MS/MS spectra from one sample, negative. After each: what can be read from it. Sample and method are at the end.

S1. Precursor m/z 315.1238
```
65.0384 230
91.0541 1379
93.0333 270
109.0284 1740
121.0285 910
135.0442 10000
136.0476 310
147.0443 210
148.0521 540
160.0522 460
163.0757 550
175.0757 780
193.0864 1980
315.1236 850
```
Likely formula C18H20O5 ([M-H]-, ion C18H19O5-). Energy setting: 27.5.

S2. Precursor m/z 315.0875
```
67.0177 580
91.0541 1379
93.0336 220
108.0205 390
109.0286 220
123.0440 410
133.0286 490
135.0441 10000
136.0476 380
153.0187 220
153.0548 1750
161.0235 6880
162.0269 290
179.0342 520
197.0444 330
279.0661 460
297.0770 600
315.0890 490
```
Likely formula C17H16O6 ([M-H]-, ion C17H15O6-). Energy setting: 27.5.

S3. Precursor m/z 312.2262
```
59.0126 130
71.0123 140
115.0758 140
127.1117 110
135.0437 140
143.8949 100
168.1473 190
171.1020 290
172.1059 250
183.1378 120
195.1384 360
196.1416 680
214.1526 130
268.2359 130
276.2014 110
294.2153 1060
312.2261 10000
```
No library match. No confident formula. Precursor loses H2O to 294.2153, CO2 to 268.2359. Energy setting: 27.5.

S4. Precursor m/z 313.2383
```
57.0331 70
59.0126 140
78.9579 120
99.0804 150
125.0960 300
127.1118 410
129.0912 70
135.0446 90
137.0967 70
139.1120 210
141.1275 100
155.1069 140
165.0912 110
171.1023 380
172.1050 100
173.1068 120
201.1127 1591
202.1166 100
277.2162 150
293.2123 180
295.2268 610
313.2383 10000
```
Ion formula probably C18H33O4-. This spectrum alone may not be enough to confirm it. Estimated probability 0.82. Energy setting: 27.5.
Peaks:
- 313.2383: C18H33O4- precursor
- 201.1127: C10H17O4-
- 171.1023: C9H15O3-
- 137.0967: C9H13O-
- 135.0446: C8H7O2-

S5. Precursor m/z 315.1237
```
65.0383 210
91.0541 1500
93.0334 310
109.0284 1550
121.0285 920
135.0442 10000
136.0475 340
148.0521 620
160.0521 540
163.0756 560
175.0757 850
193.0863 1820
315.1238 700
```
Likely formula C18H20O5 ([M-H]-, ion C18H19O5-). Energy setting: 27.5.

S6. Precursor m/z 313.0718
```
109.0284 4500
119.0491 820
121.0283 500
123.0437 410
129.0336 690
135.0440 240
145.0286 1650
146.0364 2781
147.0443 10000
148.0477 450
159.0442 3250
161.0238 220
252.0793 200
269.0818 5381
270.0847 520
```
Ion formula probably C17H13O6-. This spectrum alone may not be enough to confirm it. Energy setting: 27.5.

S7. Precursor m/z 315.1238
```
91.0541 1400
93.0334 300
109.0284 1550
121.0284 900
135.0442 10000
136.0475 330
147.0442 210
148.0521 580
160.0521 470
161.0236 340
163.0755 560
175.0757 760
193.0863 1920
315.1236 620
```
Likely formula C18H20O5 ([M-H]-, ion C18H19O5-). Energy setting: 27.5.

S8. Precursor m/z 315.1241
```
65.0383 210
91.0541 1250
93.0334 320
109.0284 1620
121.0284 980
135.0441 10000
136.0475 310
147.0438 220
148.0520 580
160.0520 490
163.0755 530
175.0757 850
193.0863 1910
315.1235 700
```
Likely formula C18H20O5 ([M-H]-, ion C18H19O5-). Energy setting: 27.5.

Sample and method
Organism listed for the study: Morus alba
MS platform: Q Exactive
Data set: Reference metabolome of Morus alba, several tissues, redundant spectra removed
